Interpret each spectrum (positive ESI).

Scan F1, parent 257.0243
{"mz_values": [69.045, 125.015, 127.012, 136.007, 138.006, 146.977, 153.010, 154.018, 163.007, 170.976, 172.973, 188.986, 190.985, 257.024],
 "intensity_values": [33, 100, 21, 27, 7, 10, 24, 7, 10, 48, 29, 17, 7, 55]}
Tentatively 1-(2,4-dichlorophenyl)-2-imidazol-1-ylethanol, OC(Cn1ccnc1)c1ccc(Cl)cc1Cl (C11H10Cl2N2O, [M+H]+). (p = 0.68). Observed at 220 s.
Assigned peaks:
69.045: C3H5N2+
125.015: C7H6Cl+
136.007: C8H5Cl+•
146.977: C6H5Cl2+
153.010: C8H6ClO+
170.976: C8H5Cl2+ (C3H6N2O lost)
188.986: C8H7Cl2O+ (C3H4N2 lost)
257.024: C11H11Cl2N2O+ (precursor)
Possible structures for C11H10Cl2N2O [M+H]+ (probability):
68% 1-(2,4-dichlorophenyl)-2-imidazol-1-ylethanol, OC(Cn1ccnc1)c1ccc(Cl)cc1Cl
32% not listed

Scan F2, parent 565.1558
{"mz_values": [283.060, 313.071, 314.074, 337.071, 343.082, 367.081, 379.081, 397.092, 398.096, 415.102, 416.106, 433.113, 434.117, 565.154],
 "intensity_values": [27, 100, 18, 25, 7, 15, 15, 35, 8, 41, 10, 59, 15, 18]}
Tentatively O=c1cc(-c2ccc(O)cc2)oc2c(C3OC(CO)C(O)C(O)C3OC3OC(CO)C(O)C3O)c(O)cc(O)c12 or a related isomer (C26H28O14, [M+H]+). (p = 0.52). Observed at 224 s.
Assigned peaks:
283.060: C16H11O5+
313.071: C17H13O6+
337.071: C19H13O6+
343.082: C18H15O7+
367.081: C20H15O7+
397.092: C21H17O8+
415.102: C21H19O9+
433.113: C21H21O10+
565.154: C26H29O14+ (precursor)
Possible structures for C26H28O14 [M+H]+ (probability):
10% Isovitexin 2''-O-arabinoside, O=c1cc(-c2ccc(O)cc2)oc2cc(O)c(C3OC(CO)C(O)C(O)C3OC3OCC(O)C(O)C3O)c(O)c12
6% O=c1cc(-c2ccc(O)cc2)oc2c(C3OC(CO)C(O)C(O)C3OC3OCC(O)C(O)C3O)c(O)cc(O)c12
4% O=c1cc(-c2ccc(O)cc2)oc2c(C3OC(CO)C(O)C(O)C3OC3OC(CO)C(O)C3O)c(O)cc(O)c12
80% not listed

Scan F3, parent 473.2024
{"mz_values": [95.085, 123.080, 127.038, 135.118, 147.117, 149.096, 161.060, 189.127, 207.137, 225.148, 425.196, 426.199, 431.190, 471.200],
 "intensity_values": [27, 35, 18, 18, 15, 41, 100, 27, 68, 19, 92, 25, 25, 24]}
Ion C22H33O11+, likely [M+H]+ of C22H32O11; structure open. A better scan would help confirm this. (p = 0.85). Observed at 226 s.
Assigned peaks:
95.085: C7H11+
123.080: C8H11O+
127.038: C6H7O3+
135.118: C10H15+
147.117: C11H15+
149.096: C10H13O+
161.060: C10H9O2+
189.127: C13H17O+
207.137: C13H19O2+
225.148: C13H21O3+
431.190: C20H31O10+ (C2H2O lost)

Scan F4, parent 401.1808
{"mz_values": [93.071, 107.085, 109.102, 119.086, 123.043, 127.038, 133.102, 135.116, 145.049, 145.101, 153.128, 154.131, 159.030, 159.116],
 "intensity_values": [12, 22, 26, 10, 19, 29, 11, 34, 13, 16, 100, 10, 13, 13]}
Ion C19H29O9+, likely [M+H]+ of C19H28O9; structure open. (p = 0.87). Observed at 234 s.
Assigned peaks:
93.071: C7H9+
107.085: C8H11+
109.102: C8H13+
119.086: C9H11+
123.043: C7H7O2+
127.038: C6H7O3+
133.102: C10H13+
135.116: C10H15+
145.049: C6H9O4+
145.101: C11H13+
153.128: C10H17O+
159.030: C6H7O5+
159.116: C12H15+

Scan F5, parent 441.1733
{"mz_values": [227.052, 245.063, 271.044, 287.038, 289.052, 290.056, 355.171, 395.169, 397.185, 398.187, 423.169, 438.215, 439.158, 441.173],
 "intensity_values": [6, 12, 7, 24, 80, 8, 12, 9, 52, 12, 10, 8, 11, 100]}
Ion C19H30NaO10+, likely [M+Na]+ of C19H30O10; structure open. This ion alone may not settle the call. (p = 0.74). Observed at 235 s.
Assigned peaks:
227.052: C8H12NaO6+
245.063: C8H14NaO7+
271.044: C11H11O8+
289.052: C9H14NaO9+
395.169: C18H28NaO8+ (CH2O2 lost)
441.173: C19H30NaO10+ (precursor)

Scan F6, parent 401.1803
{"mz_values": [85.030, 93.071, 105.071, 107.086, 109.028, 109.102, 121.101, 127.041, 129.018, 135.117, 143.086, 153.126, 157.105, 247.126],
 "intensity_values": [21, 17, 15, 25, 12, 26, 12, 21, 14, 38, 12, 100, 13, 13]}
Ion formula C19H29O9+; adduct and structure open. A better scan would help confirm this. (p = 0.95). Observed at 236 s.
Assigned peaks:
93.071: C7H9+
107.086: C8H11+
109.028: C6H5O2+
109.102: C8H13+
121.101: C9H13+
129.018: C5H5O4+
135.117: C10H15+
143.086: C11H11+
153.126: C10H17O+

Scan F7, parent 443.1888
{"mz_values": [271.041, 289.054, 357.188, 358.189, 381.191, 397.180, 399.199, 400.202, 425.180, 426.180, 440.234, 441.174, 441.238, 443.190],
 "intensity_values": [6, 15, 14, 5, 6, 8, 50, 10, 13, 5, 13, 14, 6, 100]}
Ion C19H32NaO10+, likely [M+Na]+ of C19H32O10; structure open. A better scan would help confirm this. (p = 0.92). Observed at 252 s.
Assigned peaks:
271.041: C9H12NaO8+
289.054: C9H14NaO9+
357.188: C16H30NaO7+ (C3H2O3 lost)
399.199: C18H32NaO8+ (CO2 lost)
425.180: C19H30NaO9+ (H2O lost)
443.190: C19H32NaO10+ (precursor)

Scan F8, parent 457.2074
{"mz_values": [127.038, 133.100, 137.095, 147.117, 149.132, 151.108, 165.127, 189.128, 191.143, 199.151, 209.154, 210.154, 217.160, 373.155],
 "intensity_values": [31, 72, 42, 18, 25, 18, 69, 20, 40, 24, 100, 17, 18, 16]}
Ion C22H33O10+, likely [M+H]+ of C22H32O10; structure open. A better scan would help confirm this. (p = 0.88). Observed at 252 s.
Assigned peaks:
133.100: C10H13+
137.095: C9H13O+
147.117: C11H15+
149.132: C11H17+
165.127: C11H17O+
189.128: C13H17O+
191.143: C13H19O+
209.154: C13H21O2+
217.160: C15H21O+
Possible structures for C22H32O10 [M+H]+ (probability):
14% CC1=CC(=O)CC(C)(C)C1C=CC(C)OC1OC(COC(=O)CC(=O)O)C(O)C(O)C1O (in silico)
86% not listed

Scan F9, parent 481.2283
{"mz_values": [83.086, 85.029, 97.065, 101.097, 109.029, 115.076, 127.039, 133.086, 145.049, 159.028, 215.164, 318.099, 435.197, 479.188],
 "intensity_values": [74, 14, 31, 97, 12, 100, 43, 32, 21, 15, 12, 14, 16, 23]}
Ion C21H37O12+, likely [M+H]+ of C21H36O12; structure open. (p = 0.73). Observed at 257 s.
Assigned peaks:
83.086: C6H11+
85.029: C4H5O2+
97.065: C6H9O+
101.097: C6H13O+
109.029: C6H5O2+
115.076: C6H11O2+
127.039: C6H7O3+
133.086: C6H13O3+
145.049: C6H9O4+
159.028: C6H7O5+
215.164: C12H23O3+

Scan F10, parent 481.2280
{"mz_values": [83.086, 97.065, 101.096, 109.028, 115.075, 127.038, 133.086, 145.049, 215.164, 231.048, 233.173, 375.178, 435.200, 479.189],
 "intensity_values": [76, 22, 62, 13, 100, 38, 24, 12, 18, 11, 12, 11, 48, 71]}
Ion C21H37O12+, likely [M+H]+ of C21H36O12; structure open. (p = 0.72). Observed at 258 s.
Assigned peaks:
83.086: C6H11+
97.065: C6H9O+
101.096: C6H13O+
109.028: C6H5O2+
115.075: C6H11O2+
127.038: C6H7O3+
133.086: C6H13O3+
145.049: C6H9O4+
215.164: C12H23O3+

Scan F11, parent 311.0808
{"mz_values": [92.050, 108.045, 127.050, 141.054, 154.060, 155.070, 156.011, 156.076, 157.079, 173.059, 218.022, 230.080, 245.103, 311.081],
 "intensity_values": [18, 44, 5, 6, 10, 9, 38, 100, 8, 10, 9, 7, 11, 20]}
Likely Sulfadimethoxine, COc1cc(NS(=O)(=O)c2ccc(N)cc2)nc(OC)n1 (C12H14N4O4S, [M+H]+). (p = 0.79). Observed at 264 s.
Assigned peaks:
92.050: C6H6N+ (*c1ccc(N)cc1)
108.045: C6H6NO+
127.050: C5H7N2O2+
141.054: C7H9O3+
154.060: C6H8N3O2+ (*Nc1cc(OC)nc(OC)n1)
155.070: C8H11O3+
156.011: C6H6NO2S+ (*S(=O)(=O)c1ccc(N)cc1)
156.076: C6H10N3O2+ (*Nc1cc(OC)nc(OC)n1)
218.022: C6H8N3O4S+ (*S(=O)(=O)Nc1cc(OC)nc(OC)n1)
245.103: C12H13N4O2+ (H2O2S lost)
311.081: C12H15N4O4S+ (precursor)
Possible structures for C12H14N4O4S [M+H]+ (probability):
79% Sulfadimethoxine, COc1cc(NS(=O)(=O)c2ccc(N)cc2)nc(OC)n1
9% sulphamoprine, COc1cc(OC)nc(NS(=O)(=O)c2ccc(N)cc2)n1
5% Sulfadoxine, COc1ncnc(NS(=O)(=O)c2ccc(N)cc2)c1OC
7% not listed

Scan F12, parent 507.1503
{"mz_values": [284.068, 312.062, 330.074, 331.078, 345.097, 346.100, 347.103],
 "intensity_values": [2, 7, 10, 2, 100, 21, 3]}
Tentatively COc1cc(-c2cc(=O)c3c(O)c(OC)c(OC)cc3o2)ccc1OC1OC(CO)C(O)C(O)C1O or a related isomer (C24H26O12, [M+H]+). (p = 0.52). Observed at 273 s.
Assigned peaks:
330.074: C17H14O7+•
345.097: C18H17O7+

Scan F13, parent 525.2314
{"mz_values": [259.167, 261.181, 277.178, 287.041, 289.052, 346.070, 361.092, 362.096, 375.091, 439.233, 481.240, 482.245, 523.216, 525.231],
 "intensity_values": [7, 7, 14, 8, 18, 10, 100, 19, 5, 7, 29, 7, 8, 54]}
Ion formula C24H38NaO11+; adduct and structure open. A better scan would help confirm this. Observed at 273 s.

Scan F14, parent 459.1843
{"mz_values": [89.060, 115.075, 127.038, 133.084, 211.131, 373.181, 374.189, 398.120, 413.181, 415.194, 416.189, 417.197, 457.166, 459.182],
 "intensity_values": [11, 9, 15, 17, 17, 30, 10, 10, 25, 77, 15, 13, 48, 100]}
Precursor loses CO2 to 415.194. Fragments with one fitting formula: 89.060 C4H9O2+. Formula: undetermined. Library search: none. Observed at 277 s.

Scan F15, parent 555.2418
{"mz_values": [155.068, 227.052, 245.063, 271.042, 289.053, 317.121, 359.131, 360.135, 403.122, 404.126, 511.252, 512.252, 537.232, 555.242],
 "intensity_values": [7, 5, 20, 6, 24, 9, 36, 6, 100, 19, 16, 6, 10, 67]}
Tentative composition C25H40NaO12+. This ion alone may not settle the call. (p = 0.81). Observed at 302 s.
Assigned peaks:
155.068: C6H12NaO3+
227.052: C8H12NaO6+
245.063: C8H14NaO7+
271.042: C9H12NaO8+
289.053: C9H14NaO9+
317.121: C12H22NaO8+
359.131: C14H24NaO9+
511.252: C24H40NaO10+ (CO2 lost)
537.232: C25H38NaO11+ (H2O lost)
555.242: C25H40NaO12+ (precursor)

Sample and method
Source given for the study: food metagenome
Acquired on: maXis
Preparation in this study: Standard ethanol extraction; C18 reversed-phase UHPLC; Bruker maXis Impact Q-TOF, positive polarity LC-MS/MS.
Material: orange
Extract: ethanol
Method: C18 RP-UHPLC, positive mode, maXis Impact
Title: GFOP - Food - Plate12 fruit vegetable
